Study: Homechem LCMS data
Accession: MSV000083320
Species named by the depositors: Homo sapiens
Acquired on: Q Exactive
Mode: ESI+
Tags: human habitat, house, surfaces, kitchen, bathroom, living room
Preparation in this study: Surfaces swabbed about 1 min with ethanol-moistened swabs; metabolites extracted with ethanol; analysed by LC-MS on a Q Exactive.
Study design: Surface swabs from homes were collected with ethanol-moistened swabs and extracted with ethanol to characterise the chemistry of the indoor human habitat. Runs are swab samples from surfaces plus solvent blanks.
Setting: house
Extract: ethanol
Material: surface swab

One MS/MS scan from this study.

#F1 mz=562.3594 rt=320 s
83.086	740 C6H11+
93.070	341 C7H9+
95.086	521 C7H11+
97.101	497 C7H13+
107.086	439 C8H11+
109.101	597 C8H13+
125.096	999
189.112	455 C9H17O4+
227.128	426 C12H19O4+
527.322	463 C28H47O9+
-> Likely formula C28H48O10 ([M+NH4]+, ion C28H52NO10+). This scan alone may not settle the call.
